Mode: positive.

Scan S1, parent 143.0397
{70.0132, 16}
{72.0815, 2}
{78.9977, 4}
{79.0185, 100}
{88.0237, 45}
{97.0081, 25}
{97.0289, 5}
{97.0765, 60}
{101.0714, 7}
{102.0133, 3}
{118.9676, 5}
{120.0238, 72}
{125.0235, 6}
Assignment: No formula scored well. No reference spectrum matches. tR 15.7 min.

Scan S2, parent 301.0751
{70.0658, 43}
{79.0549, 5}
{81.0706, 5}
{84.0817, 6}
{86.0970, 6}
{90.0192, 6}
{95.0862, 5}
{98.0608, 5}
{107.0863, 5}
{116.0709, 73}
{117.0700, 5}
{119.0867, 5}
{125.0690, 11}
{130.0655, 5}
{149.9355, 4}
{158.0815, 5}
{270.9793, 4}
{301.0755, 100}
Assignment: Fragments with one fitting formula: 130.0655 C9H8N+, 117.0700 C9H9+, 95.0862 C7H11+, 86.0970 C5H12N+. No formula scored well. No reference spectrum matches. tR 15.7 min.

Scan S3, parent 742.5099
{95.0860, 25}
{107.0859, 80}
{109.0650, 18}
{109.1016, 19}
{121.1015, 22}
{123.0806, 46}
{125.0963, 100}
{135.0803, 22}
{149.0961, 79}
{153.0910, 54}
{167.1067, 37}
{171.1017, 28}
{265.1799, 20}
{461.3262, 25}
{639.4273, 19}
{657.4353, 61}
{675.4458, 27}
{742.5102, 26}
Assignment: Tentatively Nigericin, COC1CC(CC2CCC(C)C(C(C)C(=O)O)O2)OC2(OC(C)(C3CCC(C)(C4OC(C5OC(O)(CO)C(C)CC5C)CC4C)O3)CC2C)C1C (C40H68O11, [M+NH4]+). tR 15.7 min.
Candidates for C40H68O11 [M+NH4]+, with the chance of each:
0.53 Nigericin, COC1CC(CC2CCC(C)C(C(C)C(=O)O)O2)OC2(OC(C)(C3CCC(C)(C4OC(C5OC(O)(CO)C(C)CC5C)CC4C)O3)CC2C)C1C
0.12 Abierixin, COC1CC(CC(O)CCC(C)C=C(C)C(=O)O)OC2(OC(C)(C3CCC(C)(C4OC(C5OC(O)(CO)C(C)CC5C)CC4C)O3)CC2C)C1C
0.04 CC1CC(C)C(O)(CO)OC1C1CC(C)C(C2(C)CCC(C3(C)CC(C)C4(OC(CC5CCC(C)C(C(C)C(=O)O)O5)CC(CO)C4C)O3)O2)O1
0.31 something else
Annotated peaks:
95.0860 C7H11+
107.0859 C8H11+
109.0650 C7H9O+
109.1016 C8H13+
121.1015 C9H13+
123.0806 C8H11O+
125.0963 C8H13O+
135.0803 C9H11O+
149.0961 C10H13O+
153.0910 C9H13O2+
167.1067 C10H15O2+
171.1017 C9H15O3+
265.1799 C16H25O3+
461.3262 C28H45O5+
639.4273 C39H59O7+
657.4353 C39H61O8+
675.4458 C39H63O9+
742.5102 C40H72NO11+ precursor

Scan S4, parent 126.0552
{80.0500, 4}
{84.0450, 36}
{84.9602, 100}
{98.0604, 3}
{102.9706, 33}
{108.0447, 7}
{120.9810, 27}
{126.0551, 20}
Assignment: Ion C6H8NO2+, likely [M+H]+ of C6H7NO2; structure open. Much of the strong signal is not assigned to this ion. tR 15.7 min.

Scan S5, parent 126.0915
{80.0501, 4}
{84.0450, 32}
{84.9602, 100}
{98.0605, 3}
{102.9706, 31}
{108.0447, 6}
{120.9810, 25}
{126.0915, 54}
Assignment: Composition C7H12NO+; not identified further. This scan alone may not settle the call. Much of the strong signal is not assigned to this ion. tR 15.7 min.

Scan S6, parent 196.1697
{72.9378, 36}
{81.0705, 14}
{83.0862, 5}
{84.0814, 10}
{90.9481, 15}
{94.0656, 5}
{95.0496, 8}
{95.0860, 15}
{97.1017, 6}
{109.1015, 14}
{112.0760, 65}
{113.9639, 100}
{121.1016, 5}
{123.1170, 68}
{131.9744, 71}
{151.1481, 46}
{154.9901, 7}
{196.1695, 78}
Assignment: Tentative composition C12H22NO+. tR 15.7 min.
Annotated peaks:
81.0705 C6H9+
83.0862 C6H11+
84.0814 C5H10N+
94.0656 C6H8N+
95.0496 C6H7O+
95.0860 C7H11+
97.1017 C7H13+
109.1015 C8H13+
112.0760 C6H10NO+
121.1016 C9H13+
123.1170 C9H15+
151.1481 C11H19+
196.1695 C12H22NO+ precursor

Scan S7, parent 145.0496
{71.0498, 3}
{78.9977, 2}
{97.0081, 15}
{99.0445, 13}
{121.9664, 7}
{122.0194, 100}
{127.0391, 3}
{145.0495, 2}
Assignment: Composition C6H9O4+; not identified further. Much of the strong signal is not assigned to this ion. tR 15.8 min.

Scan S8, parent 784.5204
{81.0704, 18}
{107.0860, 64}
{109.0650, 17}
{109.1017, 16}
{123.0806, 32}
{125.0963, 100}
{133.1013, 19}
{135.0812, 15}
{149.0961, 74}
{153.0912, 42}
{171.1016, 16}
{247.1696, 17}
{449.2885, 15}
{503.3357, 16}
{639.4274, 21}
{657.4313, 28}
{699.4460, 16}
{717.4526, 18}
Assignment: [M+NH4]+ of C42H70O12; a weak lead is COC1CC(CC2CCC(C)C(C(C)C(=O)O)O2)OC2(OC(C)(C3CCC(C)(C4OC(C5OC(O)(COC(C)=O)C(C)CC5C)CC4C)O3)CC2C)C1C or something close to it. tR 15.8 min.
Candidates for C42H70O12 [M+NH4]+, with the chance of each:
0.22 COC1CC(CC2CCC(C)C(C(C)C(=O)O)O2)OC2(OC(C)(C3CCC(C)(C4OC(C5OC(O)(COC(C)=O)C(C)CC5C)CC4C)O3)CC2C)C1C
0.78 something else
Annotated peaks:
81.0704 C6H9+
107.0860 C8H11+
109.0650 C7H9O+
109.1017 C8H13+
123.0806 C8H11O+
125.0963 C8H13O+
133.1013 C10H13+
135.0812 C9H11O+
149.0961 C10H13O+
153.0912 C9H13O2+
171.1016 C9H15O3+
247.1696 C16H23O2+
639.4274 C39H59O7+
699.4460 C41H63O9+

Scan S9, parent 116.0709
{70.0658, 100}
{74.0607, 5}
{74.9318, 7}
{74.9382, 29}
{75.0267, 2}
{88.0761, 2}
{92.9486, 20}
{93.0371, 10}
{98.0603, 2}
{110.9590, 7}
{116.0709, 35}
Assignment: Likely Proline, O=C(O)C1CCCN1 or a close isomer (C5H9NO2, [M+H]+). Likely class: Carboxylic acids and derivatives. tR 15.8 min.
Candidates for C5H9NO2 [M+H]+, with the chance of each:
0.48 Proline, O=C(O)C1CCCN1
0.52 something else
Annotated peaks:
70.0658 C4H8N+
74.0607 C3H8NO+
116.0709 C5H10NO2+ precursor

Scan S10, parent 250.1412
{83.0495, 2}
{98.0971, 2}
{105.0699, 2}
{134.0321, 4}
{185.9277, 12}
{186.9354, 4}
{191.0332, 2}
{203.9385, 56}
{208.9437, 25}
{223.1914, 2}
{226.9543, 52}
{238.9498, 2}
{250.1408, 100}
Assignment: Likely inorganic or metal-containing ion. tR 15.8 min.

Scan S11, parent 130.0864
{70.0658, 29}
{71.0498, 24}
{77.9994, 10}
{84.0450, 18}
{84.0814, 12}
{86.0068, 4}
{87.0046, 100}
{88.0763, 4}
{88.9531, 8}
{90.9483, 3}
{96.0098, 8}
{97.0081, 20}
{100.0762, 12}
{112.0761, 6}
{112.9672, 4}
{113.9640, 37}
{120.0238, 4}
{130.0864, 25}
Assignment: Ion C6H12NO2+, likely [M+H]+ of C6H11NO2; structure open. Much of the strong signal is not assigned to this ion. tR 15.8 min.

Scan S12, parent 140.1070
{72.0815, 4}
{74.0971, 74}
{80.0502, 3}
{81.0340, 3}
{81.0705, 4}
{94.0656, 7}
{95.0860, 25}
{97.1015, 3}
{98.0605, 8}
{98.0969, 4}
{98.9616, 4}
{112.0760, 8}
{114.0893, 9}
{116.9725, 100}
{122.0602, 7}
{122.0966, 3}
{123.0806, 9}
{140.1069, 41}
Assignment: Composition C8H14NO+; not identified further. tR 15.8 min.

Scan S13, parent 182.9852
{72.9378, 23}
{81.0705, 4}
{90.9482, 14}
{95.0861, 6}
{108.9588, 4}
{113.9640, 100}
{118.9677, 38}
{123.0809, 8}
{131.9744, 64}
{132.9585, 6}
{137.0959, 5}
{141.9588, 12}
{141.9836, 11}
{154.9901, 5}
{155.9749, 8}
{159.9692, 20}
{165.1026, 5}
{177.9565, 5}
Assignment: Likely inorganic or metal-containing ion. tR 15.8 min.

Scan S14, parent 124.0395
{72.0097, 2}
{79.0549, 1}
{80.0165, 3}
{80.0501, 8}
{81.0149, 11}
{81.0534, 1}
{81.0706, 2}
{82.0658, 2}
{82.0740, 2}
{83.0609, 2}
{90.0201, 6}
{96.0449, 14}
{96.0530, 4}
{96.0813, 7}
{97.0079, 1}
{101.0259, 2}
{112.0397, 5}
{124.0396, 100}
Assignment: Ion C6H6NO2+, likely [M+H]+ of C6H5NO2; structure open. tR 15.8 min.

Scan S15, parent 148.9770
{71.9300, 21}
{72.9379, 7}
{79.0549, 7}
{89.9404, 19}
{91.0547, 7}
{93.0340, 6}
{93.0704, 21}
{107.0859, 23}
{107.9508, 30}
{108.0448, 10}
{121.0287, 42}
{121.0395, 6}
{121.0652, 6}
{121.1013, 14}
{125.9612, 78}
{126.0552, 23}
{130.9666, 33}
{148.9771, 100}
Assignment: Reads as iron adduct ion (FeC2H7NO3+). tR 15.8 min.

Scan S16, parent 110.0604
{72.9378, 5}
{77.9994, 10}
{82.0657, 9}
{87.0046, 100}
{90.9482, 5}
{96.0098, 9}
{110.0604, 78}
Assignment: Tentative composition C6H8NO+. Much of the strong signal is not assigned to this ion. tR 15.8 min.

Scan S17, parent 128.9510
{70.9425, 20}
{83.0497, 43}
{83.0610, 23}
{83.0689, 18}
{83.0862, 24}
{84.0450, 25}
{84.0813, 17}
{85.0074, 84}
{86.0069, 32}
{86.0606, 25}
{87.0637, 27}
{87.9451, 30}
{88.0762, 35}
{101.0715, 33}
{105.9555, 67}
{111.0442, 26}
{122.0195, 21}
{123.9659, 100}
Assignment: No formula scored well. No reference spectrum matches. tR 15.8 min.

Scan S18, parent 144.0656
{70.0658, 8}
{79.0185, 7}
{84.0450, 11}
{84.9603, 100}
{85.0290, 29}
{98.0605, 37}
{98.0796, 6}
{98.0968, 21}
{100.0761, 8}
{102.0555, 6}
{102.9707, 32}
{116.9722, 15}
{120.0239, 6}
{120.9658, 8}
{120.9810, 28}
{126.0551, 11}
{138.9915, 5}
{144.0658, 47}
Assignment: Composition C6H10NO3+; not identified further. This ion alone may not settle the call. tR 15.9 min.

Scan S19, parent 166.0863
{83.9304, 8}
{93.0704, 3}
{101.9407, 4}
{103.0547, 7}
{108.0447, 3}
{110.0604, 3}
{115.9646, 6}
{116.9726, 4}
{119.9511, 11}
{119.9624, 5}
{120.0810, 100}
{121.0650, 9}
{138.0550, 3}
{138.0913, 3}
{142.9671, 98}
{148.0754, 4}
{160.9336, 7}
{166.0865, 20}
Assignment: Likely Phenylalanine, NC(Cc1ccccc1)C(=O)O (C9H11NO2, [M+H]+). tR 15.9 min.

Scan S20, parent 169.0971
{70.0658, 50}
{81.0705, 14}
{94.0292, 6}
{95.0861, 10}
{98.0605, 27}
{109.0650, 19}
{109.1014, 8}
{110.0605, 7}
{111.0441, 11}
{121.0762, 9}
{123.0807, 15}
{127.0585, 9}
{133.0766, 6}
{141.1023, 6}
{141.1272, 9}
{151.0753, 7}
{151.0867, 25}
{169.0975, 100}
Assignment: Ion C8H13N2O2+, likely [M+H]+ of C8H12N2O2; structure open. tR 15.9 min.
Candidates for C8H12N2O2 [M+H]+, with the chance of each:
0.26 Cyclo(-Ala-Pro), CC1N=C(O)C2CCCN2C1=O
0.05 N-prop-2-enoylpyrrolidine-2-carboxamide, C=CC(=O)NC(=O)C1CCCN1
0.69 something else
Annotated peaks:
70.0658 C4H8N+
81.0705 C6H9+
94.0292 C5H4NO+
95.0861 C7H11+
98.0605 C5H8NO+
109.0650 C7H9O+
110.0605 C6H8NO+
111.0441 C6H7O2+
121.0762 C7H9N2+
133.0766 C8H9N2+
141.1023 C7H13N2O+
151.0867 C8H11N2O+
169.0975 C8H13N2O2+ precursor

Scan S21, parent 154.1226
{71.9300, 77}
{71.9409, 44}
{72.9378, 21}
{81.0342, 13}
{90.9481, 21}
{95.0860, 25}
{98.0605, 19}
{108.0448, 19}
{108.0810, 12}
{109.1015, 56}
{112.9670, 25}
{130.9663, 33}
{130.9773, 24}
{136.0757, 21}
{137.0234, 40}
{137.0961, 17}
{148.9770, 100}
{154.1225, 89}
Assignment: Tentative composition C9H16NO+. Much of the strong signal is not assigned to this ion. tR 15.9 min.

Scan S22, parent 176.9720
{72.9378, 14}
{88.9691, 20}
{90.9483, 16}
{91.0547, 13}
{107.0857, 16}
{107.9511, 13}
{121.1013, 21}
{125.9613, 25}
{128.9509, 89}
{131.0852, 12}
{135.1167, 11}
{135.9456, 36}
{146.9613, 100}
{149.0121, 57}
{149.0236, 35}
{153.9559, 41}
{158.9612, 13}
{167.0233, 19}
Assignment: Reads as iron adduct ion (FeC4H6N2ONa+). tR 15.9 min.

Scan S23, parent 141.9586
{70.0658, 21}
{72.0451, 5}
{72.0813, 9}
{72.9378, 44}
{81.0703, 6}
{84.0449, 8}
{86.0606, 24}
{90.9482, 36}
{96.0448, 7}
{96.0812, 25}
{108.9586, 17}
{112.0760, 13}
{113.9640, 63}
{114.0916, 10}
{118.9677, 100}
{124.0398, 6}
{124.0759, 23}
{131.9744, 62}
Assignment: Reads as chromium adduct ion (CrC2H4NO3+). tR 15.9 min.

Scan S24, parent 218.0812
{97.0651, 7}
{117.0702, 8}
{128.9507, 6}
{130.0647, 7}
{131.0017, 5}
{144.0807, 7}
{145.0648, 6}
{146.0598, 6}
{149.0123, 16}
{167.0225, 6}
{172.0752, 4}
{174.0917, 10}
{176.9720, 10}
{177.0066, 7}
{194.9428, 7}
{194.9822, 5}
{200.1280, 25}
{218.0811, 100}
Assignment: Tentative composition C12H12NO3+. tR 16.0 min.

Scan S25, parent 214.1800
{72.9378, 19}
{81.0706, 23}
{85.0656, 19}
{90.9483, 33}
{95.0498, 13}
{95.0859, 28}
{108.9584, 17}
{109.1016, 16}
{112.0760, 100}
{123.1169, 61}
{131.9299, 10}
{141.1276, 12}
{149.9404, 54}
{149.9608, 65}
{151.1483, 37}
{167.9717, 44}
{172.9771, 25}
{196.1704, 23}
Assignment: Ion C12H24NO2+, likely [M+H]+ of C12H23NO2; structure open. tR 16.0 min.
Annotated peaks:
81.0706 C6H9+
85.0656 C5H9O+
95.0498 C6H7O+
95.0859 C7H11+
109.1016 C8H13+
112.0760 C6H10NO+
123.1169 C9H15+
141.1276 C9H17O+
151.1483 C11H19+
196.1704 C12H22NO+

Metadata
Acquired on: Q Exactive
Run type: medium control
Medium: modified maltose-yeast extract-malt extract agar
Project: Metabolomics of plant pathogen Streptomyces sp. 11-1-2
Keywords: Streptomyces, Phytotoxin, Plant pathogen, metabolomics
